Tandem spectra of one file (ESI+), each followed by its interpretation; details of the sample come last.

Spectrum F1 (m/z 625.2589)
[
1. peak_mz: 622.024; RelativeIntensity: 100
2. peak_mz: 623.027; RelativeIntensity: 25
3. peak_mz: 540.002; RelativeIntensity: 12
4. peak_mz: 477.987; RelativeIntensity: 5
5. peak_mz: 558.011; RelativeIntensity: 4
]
Tentative composition C36H37N2O8+. Much of the strong signal is not assigned to this ion. RT 512 s.

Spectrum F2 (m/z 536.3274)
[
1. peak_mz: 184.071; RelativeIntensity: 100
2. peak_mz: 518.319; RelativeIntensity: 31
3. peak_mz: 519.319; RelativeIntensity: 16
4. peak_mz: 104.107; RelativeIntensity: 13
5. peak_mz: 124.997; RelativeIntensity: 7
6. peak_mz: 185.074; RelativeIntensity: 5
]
Likely formula C26H50NO8P ([M+H]+, ion C26H51NO8P+). RT 346 s.
Assigned peaks: 518.319 C26H49NO7P+ (H2O lost); 184.071 C5H15NO4P+; 104.107 C5H14NO+

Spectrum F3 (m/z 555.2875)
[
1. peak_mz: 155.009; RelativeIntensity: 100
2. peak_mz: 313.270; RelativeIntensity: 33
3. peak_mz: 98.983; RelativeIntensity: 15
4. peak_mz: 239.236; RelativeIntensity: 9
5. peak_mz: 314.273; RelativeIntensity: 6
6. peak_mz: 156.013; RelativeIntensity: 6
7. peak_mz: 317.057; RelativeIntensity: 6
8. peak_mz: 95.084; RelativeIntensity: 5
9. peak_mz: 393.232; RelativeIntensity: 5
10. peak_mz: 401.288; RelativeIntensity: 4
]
Tentatively the lipid LPI 16:0 (C25H49O12P, [M+H-H2O]+). This scan alone may not settle the call. RT 405 s.
Assigned peaks: 401.288 C22H41O6+; 393.232 C22H33O6+; 239.236 C16H31O+; 155.009 C3H8O5P+; 98.983 H4O4P+; 95.084 C7H11+

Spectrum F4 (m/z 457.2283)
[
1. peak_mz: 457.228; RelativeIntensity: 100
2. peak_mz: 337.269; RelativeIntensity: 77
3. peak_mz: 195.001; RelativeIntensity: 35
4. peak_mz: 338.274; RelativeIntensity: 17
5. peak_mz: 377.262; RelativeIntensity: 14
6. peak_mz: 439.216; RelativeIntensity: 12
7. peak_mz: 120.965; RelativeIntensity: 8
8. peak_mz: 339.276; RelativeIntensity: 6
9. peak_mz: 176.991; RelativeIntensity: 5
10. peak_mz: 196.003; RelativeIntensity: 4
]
Tentatively the lipid LPA 18:2 (C21H39O7P, [M+Na]+). RT 430 s.

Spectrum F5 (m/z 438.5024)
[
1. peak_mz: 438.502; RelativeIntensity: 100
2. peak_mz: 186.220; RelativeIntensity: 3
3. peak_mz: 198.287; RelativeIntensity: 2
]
Tentative composition C30H64N+. Likely class: Organonitrogen compounds. This scan alone may not settle the call. RT 597 s.
Candidates for C30H64N [M]+, with the chance of each: 0.24 Dimethyl-ditetradecylammonium, CCCCCCCCCCCCCC[N+](C)(C)CCCCCCCCCCCCCC; 0.76 not listed
Assigned peaks: 438.502 precursor; 186.220 C12H28N+

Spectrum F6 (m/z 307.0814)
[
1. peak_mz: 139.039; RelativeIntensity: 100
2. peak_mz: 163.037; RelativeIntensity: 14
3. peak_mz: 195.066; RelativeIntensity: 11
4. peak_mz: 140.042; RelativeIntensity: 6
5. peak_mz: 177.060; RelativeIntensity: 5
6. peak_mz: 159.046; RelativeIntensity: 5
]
Likely Epigallocatechin, Oc1cc(O)c2c(c1)OC(c1cc(O)c(O)c(O)c1)C(O)C2 or a close isomer (C15H14O7, [M+H]+). RT 89 s.
Candidates for C15H14O7 [M+H]+, with the chance of each: 0.19 Epigallocatechin, Oc1cc(O)c2c(c1)OC(c1cc(O)c(O)c(O)c1)C(O)C2; 0.03 Oc1cc(O)c2c(c1)OC(c1cc(O)c(O)cc1O)C(O)C2; 0.78 not listed
Assigned peaks: 195.066 C10H11O4+; 139.039 C7H7O3+

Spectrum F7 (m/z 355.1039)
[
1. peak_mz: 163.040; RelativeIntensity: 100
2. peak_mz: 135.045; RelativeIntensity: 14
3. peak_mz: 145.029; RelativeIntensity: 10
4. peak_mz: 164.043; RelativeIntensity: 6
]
[M+H]+ of C16H18O9, probably Chlorogenic Acid, O=C(C=Cc1ccc(O)c(O)c1)OC1CC(O)(C(=O)O)CC(O)C1O. RT 139 s.
Candidates for C16H18O9 [M+H]+, with the chance of each: 0.73 Chlorogenic Acid, O=C(C=Cc1ccc(O)c(O)c1)OC1CC(O)(C(=O)O)CC(O)C1O; 0.04 Cryptochlorogenic acid, O=C(C=Cc1ccc(O)c(O)c1)OC1C(O)CC(O)(C(=O)O)CC1O; 0.23 not listed
Assigned peaks: 163.040 C9H7O3+ caffeoyl acylium; 145.029 C9H5O2+; 135.045 C8H7O2+

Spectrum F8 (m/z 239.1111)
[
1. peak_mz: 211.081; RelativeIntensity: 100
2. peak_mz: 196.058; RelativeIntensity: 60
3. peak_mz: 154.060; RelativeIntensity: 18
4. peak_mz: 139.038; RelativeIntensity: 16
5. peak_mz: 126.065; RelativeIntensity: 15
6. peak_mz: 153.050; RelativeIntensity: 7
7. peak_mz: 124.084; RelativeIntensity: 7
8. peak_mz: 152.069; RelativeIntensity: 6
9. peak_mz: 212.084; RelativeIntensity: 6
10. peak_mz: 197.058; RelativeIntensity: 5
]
[M+H]+ of C10H14N4O3; best candidate, uncertain: 8-Ethoxycaffeine, CCOc1nc2c(c(=O)n(C)c(=O)n2C)n1C. Likely class: Imidazopyrimidines. RT 256 s.
Candidates for C10H14N4O3 [M+H]+, with the chance of each: 0.69 8-Ethoxycaffeine, CCOc1nc2c(c(=O)n(C)c(=O)n2C)n1C; 0.31 not listed
Assigned peaks: 211.081 C8H11N4O3+ (C2H4 lost); 154.060 C6H8N3O2+ (C4H7NO lost); 139.038 C7H7O3+; 126.065 C5H8N3O+

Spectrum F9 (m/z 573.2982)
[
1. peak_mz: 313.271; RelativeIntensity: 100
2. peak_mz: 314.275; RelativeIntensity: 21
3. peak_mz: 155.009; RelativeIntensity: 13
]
Likely the lipid LPI 16:0 (C25H49O12P, [M+H]+). RT 404 s.
Assigned peaks: 313.271 C19H37O3+; 155.009 C3H8O5P+

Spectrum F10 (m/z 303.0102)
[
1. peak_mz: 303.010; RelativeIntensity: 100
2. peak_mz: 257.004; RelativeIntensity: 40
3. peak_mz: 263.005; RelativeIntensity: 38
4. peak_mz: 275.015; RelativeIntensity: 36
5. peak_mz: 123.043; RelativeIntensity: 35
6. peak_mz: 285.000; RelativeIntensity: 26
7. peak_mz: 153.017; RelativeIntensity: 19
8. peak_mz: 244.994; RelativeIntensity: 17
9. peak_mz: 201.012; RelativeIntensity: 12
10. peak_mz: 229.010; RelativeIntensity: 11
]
Tentative composition C14H7O8+. This scan alone may not settle the call. RT 224 s.

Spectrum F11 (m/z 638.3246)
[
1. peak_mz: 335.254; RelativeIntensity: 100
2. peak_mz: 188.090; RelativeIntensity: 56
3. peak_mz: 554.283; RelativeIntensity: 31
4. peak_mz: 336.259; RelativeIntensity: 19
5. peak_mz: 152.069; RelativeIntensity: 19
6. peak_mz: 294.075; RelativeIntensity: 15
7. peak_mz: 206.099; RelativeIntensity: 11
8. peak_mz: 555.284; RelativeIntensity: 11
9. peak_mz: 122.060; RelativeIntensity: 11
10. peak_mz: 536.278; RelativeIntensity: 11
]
Tentatively Hexosyl LPE 18:3, CCC=CCC=CCC=CCCCCCCCC(=O)OC(CO)COP(=O)(O)OCCNC1OC(CO)C(O)C(O)C1O or a related isomer (C29H52NO12P, [M+H]+). Likely class: Glycerophospholipids. RT 380 s.
Candidates for C29H52NO12P [M+H]+, with the chance of each: 0.19 Hexosyl LPE 18:3, CCC=CCC=CCC=CCCCCCCCC(=O)OC(CO)COP(=O)(O)OCCNC1OC(CO)C(O)C(O)C1O; 0.07 CCC=CCC=CCC=CCCCCCCCC(=O)OCC(O)COP(=O)(O)OCCNCC1(O)OCC(O)C(O)C1O (in silico); 0.04 CCC=CCC=CCC=CCCCCCCCC(=O)OC(CO)COP(=O)(O)OCCNCC1(O)OCC(O)C(O)C1O (in silico); 0.70 not listed
Assigned peaks: 554.283 C28H45NO8P+ (CH8O4 lost); 188.090 C8H14NO4+; 122.060 C7H8NO+

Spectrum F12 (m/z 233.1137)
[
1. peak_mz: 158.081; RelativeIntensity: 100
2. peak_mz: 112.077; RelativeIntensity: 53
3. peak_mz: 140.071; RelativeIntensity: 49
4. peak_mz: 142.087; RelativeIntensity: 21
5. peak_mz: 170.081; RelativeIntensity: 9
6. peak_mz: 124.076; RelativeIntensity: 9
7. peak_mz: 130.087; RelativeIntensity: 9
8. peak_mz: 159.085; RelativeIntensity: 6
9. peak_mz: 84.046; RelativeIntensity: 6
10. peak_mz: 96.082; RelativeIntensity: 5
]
Likely formula C9H16N2O5 ([M+H]+, ion C9H17N2O5+). RT 21 s.
Assigned peaks: 170.081 C8H12NO3+ (CH5NO2 lost); 158.081 C7H12NO3+ (C2H5NO2 lost); 142.087 C7H12NO2+ (C2H5NO3 lost); 140.071 C7H10NO2+ (C2H7NO3 lost); 130.087 C6H12NO2+; 124.076 C7H10NO+; 112.077 C6H10NO+; 96.082 C6H10N+; 84.046 C4H6NO+

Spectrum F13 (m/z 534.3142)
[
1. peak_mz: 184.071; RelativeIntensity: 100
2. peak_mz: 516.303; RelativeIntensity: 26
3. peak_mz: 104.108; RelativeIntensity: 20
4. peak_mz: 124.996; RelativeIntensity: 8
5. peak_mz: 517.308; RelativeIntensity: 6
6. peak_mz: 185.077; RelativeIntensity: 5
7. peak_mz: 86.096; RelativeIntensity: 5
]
Tentatively the lipid LPC 18:3;O (C26H48NO8P, [M+H]+). RT 334 s.
Assigned peaks: 104.108 C5H14NO+; 86.096 C5H12N+

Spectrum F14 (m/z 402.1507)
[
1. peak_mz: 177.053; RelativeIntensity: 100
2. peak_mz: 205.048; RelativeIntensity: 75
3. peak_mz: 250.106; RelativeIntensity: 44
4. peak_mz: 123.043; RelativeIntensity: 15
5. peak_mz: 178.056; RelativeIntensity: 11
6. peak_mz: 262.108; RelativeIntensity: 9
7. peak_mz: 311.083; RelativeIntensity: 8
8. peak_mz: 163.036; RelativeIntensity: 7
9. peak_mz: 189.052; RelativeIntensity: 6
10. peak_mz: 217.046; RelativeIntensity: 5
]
Tentative composition C21H24NO7+. This scan alone may not settle the call. RT 218 s.
Assigned peaks: 262.108 C14H16NO4+; 250.106 C13H16NO4+; 205.048 C11H9O4+; 123.043 C7H7O2+

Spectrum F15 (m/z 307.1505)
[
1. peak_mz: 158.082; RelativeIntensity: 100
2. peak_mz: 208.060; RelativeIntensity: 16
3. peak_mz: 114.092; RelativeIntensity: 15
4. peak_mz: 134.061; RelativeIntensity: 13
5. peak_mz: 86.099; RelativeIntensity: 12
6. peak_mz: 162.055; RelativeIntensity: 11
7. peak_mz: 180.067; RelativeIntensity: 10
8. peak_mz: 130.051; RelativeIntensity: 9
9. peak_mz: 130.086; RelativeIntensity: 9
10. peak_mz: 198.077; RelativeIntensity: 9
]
Tentative composition C12H23N2O7+. RT 20 s.
Assigned peaks: 208.060 C10H10NO4+ (C2H13NO3 lost); 198.077 C9H12NO4+; 180.067 C9H10NO3+; 162.055 C9H8NO2+; 158.082 C7H12NO3+; 134.061 C8H8NO+; 130.086 C6H12NO2+; 130.051 C5H8NO3+; 114.092 C6H12NO+

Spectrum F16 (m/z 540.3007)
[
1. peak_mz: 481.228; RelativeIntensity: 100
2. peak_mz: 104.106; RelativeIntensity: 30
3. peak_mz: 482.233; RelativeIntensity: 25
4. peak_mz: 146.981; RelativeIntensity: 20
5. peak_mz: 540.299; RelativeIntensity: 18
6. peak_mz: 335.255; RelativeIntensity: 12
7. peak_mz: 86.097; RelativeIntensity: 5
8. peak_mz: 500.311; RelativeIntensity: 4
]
Likely formula C26H48NO7P ([M+Na]+, ion C26H48NNaO7P+). Likely class: Glycerophospholipids. RT 390 s.
Assigned peaks: 481.228 C23H39NaO7P+ (C3H9N lost); 146.981 C2H5NaO4P+; 104.106 C5H14NO+; 86.097 C5H12N+

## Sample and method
Source given for the study: food metagenome
MS platform: maXis
Study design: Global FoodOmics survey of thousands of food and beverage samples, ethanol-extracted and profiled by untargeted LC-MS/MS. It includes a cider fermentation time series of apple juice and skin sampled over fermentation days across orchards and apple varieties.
Material: food
Method: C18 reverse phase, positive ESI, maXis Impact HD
Extract: ethanol-water
Data set: GFOP - Food - Plate1-26;28
